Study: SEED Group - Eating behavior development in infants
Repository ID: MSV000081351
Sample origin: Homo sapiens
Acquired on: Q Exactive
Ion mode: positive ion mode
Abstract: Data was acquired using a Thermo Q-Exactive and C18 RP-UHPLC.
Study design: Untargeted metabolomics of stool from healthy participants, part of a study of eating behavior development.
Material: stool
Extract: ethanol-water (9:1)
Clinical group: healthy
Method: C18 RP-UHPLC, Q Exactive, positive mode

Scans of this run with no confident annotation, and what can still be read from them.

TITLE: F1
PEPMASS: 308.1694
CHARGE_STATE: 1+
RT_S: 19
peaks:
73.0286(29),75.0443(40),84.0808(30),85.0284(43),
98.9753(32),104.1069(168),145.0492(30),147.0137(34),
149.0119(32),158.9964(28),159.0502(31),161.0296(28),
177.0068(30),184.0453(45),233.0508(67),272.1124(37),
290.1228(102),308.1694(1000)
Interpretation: Best ion formula, uncertain: C13H26NO7+. A better scan would help confirm this. Confidence 0.63.
Assigned peaks: 308.1694 = precursor; 184.0453 = C4H10NO7+; 145.0492 = C6H9O4+; 104.1069 = C5H14NO+; 85.0284 = C4H5O2+; 84.0808 = C5H10N+; 75.0443 = C3H7O2+; 73.0286 = C3H5O2+

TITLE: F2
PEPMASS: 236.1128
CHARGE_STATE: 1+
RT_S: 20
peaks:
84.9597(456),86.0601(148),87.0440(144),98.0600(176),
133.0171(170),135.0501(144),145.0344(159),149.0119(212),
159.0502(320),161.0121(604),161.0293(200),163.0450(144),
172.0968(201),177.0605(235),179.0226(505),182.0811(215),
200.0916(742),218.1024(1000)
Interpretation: The ion is C9H18NO6+. Some main peaks are unassigned, so the spectrum may be mixed.

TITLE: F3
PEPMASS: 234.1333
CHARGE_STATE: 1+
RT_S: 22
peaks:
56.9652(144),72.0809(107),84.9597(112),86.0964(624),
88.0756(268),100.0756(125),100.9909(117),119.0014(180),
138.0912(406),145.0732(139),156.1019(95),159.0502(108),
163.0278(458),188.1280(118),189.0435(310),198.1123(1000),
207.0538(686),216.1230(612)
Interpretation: Ion C10H20NO5+, likely [M+H]+ of C10H19NO5; structure open. Confidence 0.83.
Assigned peaks: 216.1230 = C10H18NO4+; 198.1123 = C10H16NO3+; 188.1280 = C9H18NO3+; 156.1019 = C8H14NO2+; 138.0912 = C8H12NO+; 100.0756 = C5H10NO+; 88.0756 = C4H10NO+; 86.0964 = C5H12N+; 72.0809 = C4H10N+

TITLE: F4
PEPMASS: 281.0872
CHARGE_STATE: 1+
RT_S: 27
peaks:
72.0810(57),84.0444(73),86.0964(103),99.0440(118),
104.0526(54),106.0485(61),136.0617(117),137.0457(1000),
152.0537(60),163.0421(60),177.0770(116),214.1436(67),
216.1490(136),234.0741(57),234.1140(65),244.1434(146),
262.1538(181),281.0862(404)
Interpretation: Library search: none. No confident formula. Low-mass fragments fit 137.0457 C5H5N4O+, 136.0617 C5H6N5+, 99.0440 C5H7O2+, 84.0444 C4H6NO+, 72.0810 C4H10N+.

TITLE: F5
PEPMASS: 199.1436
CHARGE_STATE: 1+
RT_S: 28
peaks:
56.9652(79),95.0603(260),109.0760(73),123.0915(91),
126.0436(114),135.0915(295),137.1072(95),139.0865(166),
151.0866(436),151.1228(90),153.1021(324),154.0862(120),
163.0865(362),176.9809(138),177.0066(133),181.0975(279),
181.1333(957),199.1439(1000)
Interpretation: Ion C10H19N2O2+, likely [M+H]+ of C10H18N2O2; structure open. Confidence 0.73.
Assigned peaks: 199.1439 = precursor; 181.1333 = C10H17N2O+; 154.0862 = C8H12NO2+; 153.1021 = C8H13N2O+; 151.1228 = C9H15N2+; 151.0866 = C8H11N2O+; 139.0865 = C7H11N2O+; 137.1072 = C8H13N2+; 135.0915 = C8H11N2+; 123.0915 = C7H11N2+; 109.0760 = C6H9N2+; 95.0603 = C5H7N2+

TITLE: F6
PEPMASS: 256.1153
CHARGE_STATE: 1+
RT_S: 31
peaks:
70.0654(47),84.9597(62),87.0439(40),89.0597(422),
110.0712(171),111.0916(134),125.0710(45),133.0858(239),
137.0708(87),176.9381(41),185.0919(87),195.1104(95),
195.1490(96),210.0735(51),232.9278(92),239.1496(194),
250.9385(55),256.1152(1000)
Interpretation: Best ion formula, uncertain: C10H19NNaO5+.

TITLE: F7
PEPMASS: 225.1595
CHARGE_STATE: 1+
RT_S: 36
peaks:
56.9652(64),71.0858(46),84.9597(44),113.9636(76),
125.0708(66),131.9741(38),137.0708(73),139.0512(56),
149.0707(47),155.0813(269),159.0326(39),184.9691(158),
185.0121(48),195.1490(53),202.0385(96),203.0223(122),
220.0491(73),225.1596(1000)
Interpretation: Best ion formula, uncertain: C12H21N2O2+.

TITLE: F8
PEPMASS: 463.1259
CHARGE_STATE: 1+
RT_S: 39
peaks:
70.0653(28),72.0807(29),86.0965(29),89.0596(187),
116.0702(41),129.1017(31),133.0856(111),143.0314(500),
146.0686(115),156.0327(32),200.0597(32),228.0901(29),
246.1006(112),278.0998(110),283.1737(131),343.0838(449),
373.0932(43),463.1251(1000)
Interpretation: Tentatively Cc1cc(C)nc(NS(=O)(=O)c2ccc(NC3OC(CO)C(O)C(O)C3O)cc2)n1 (C18H24N4O7S, [M+Na]+). Class: Benzene and substituted derivatives. Another ion of the same compound would help confirm this. Confidence 0.63.
Assigned peaks: 463.1251 = precursor; 373.0932 = C15H18N4NaO4S+; 278.0998 = C12H17NNaO5+; 246.1006 = C14H13N3Na+; 228.0901 = C7H18NO5S+; 156.0327 = C3H10NO4S+; 146.0686 = C6H9N3Na+; 143.0314 = C4H8NaO4+; 129.1017 = C6H13N2O+; 116.0702 = C5H10NO2+; 89.0596 = C4H9O2+; 86.0965 = C5H12N+; 72.0807 = C4H10N+; 70.0653 = C4H8N+

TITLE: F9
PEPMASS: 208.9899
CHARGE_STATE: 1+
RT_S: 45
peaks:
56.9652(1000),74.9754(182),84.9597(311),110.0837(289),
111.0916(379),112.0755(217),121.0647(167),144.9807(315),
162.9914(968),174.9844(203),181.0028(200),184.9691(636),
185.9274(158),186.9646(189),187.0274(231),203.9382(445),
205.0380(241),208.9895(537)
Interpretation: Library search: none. No confident formula.

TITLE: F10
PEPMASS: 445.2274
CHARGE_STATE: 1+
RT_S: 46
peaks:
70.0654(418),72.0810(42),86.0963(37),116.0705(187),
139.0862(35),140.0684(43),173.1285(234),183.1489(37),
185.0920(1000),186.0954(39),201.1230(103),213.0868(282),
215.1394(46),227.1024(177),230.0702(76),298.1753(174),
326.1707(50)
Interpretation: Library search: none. No confident formula. Low-mass fragments fit 173.1285 C8H17N2O2+, 116.0705 C5H10NO2+, 70.0654 C4H8N+.

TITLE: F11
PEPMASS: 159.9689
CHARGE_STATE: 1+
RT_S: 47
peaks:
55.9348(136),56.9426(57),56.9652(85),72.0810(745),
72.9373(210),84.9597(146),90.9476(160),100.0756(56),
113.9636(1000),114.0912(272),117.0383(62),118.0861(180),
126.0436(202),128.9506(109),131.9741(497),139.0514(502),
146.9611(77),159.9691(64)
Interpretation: Reads as iron adduct ion (FeC3H6NO3+). A better scan would help confirm this. Confidence 0.95.

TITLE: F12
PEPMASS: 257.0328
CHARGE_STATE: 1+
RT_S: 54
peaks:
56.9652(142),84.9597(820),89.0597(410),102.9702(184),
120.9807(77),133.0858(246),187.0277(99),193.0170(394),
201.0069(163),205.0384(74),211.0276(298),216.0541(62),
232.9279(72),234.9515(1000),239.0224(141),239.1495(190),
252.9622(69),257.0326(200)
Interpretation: Reads as calcium adduct ion (CaC9H13O6+). Confidence 0.50.

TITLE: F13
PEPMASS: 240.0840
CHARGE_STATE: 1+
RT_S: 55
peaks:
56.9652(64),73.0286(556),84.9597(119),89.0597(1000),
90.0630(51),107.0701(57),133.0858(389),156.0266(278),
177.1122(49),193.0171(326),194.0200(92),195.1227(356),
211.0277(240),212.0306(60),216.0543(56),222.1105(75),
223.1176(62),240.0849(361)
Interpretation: Best ion formula, uncertain: C9H15NNaO5+. Another ion of the same compound would help confirm this. Confidence 0.51.
Assigned peaks: 240.0849 = precursor; 156.0266 = C4H7NNaO4+; 107.0701 = C4H11O3+; 89.0597 = C4H9O2+; 73.0286 = C3H5O2+

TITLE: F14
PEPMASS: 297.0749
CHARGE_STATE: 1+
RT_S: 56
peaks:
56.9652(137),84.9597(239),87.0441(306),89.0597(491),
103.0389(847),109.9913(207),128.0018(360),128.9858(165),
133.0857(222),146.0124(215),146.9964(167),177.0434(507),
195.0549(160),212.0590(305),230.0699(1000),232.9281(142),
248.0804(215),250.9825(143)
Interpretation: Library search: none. No confident formula. Low-mass fragments fit 103.0389 C4H7O3+, 89.0597 C4H9O2+, 87.0441 C4H7O2+.

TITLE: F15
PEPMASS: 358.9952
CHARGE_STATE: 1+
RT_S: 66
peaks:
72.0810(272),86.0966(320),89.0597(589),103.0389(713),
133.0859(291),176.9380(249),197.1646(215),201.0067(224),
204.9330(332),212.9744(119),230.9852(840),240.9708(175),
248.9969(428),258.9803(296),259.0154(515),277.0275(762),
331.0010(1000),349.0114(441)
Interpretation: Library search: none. No confident formula. Losses from the precursor: CO to 331.0010. Low-mass fragments fit 103.0389 C4H7O3+, 89.0597 C4H9O2+, 86.0966 C5H12N+, 72.0810 C4H10N+.

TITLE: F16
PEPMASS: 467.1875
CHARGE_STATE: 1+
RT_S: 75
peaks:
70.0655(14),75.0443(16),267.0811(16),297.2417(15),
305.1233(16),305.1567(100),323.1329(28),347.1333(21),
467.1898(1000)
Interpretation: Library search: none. No confident formula. Low-mass fragments fit 75.0443 C3H7O2+, 70.0655 C4H8N+.

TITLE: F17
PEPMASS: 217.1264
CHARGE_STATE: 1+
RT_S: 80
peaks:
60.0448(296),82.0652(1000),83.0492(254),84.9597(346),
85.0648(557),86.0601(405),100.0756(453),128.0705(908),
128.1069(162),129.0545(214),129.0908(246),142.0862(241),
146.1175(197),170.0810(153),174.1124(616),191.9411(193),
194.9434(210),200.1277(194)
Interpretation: Ion C10H18NO4+, likely [M+H]+ of C10H17NO4; structure open. Class: Carboxylic acids and derivatives. The selected precursor is its M+1 isotope peak. Confidence 0.71.

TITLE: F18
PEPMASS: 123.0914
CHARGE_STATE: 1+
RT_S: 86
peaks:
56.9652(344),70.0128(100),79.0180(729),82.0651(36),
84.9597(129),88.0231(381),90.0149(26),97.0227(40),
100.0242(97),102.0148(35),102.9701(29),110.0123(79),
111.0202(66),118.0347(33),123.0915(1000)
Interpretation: Best ion formula, uncertain: C7H11N2+. The call may need more than this one scan. Some main peaks are unassigned, so the spectrum may be mixed.

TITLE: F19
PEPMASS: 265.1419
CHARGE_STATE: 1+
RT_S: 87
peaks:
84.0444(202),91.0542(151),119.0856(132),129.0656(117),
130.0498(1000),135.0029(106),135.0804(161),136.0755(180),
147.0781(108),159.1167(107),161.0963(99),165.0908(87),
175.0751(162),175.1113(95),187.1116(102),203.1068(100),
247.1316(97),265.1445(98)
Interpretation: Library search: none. No confident formula. Low-mass fragments fit 159.1167 C12H15+, 135.0804 C9H11O+, 129.0656 C5H9N2O2+, 119.0856 C9H11+, 91.0542 C7H7+, 84.0444 C4H6NO+.

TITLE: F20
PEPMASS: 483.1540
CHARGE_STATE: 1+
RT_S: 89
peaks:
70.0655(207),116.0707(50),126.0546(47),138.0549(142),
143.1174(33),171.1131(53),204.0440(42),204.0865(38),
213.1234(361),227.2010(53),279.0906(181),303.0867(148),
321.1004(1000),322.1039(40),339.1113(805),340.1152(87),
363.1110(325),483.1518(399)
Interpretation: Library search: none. Ranked ion formulas (unconfirmed): C20H27N4O8S+ (100% of fragment height). Losses from the precursor: C6H10O5 to 321.1004. Low-mass fragments fit 171.1131 C8H15N2O2+, 138.0549 C7H8NO2+, 116.0707 C5H10NO2+, 70.0655 C4H8N+.

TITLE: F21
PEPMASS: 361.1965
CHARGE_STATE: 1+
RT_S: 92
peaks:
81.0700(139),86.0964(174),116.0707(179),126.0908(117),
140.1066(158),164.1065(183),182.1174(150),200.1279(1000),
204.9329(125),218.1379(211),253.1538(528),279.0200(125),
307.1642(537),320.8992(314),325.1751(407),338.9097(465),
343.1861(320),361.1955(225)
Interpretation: Best ion formula, uncertain: C16H29N2O7+. A better scan would help confirm this. Confidence 0.89.
Assigned peaks: 361.1955 = precursor; 343.1861 = C16H27N2O6+; 325.1751 = C16H25N2O5+; 307.1642 = C16H23N2O4+; 253.1538 = C13H21N2O3+; 218.1379 = C10H20NO4+; 200.1279 = C10H18NO3+; 182.1174 = C10H16NO2+; 164.1065 = C10H14NO+; 140.1066 = C8H14NO+; 126.0908 = C7H12NO+; 116.0707 = C5H10NO2+; 86.0964 = C5H12N+; 81.0700 = C6H9+

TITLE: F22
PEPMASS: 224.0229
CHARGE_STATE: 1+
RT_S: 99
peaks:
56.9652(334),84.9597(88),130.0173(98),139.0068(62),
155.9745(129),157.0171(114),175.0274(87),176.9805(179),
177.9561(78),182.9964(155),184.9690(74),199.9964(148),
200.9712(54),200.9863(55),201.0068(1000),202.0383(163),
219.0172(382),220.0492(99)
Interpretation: Reads as calcium adduct ion (CaC8H10NO4+). Confidence 0.55.

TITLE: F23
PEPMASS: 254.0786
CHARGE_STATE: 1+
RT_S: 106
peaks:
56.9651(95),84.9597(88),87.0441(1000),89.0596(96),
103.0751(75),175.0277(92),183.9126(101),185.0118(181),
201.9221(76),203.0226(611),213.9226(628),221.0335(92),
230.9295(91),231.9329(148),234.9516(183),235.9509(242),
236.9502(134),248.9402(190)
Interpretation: Best ion formula, uncertain: C13H13NNaO3+. Another ion of the same compound would help confirm this. Some main peaks are unassigned, so the spectrum may be mixed.

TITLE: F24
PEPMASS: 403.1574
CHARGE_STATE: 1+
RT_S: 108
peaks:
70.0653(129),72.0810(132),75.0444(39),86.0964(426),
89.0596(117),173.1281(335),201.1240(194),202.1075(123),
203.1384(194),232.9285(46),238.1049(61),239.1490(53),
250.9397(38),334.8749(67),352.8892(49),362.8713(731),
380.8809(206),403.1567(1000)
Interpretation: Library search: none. No confident formula. Low-mass fragments fit 173.1281 C8H17N2O2+, 89.0596 C4H9O2+, 86.0964 C5H12N+, 75.0444 C3H7O2+, 72.0810 C4H10N+, 70.0653 C4H8N+.

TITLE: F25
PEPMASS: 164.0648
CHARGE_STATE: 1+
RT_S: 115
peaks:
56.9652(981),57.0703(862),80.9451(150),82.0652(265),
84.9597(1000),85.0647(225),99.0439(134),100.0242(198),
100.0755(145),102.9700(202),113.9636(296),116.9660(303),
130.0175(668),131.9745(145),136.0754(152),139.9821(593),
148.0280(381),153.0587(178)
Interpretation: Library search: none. No confident formula.
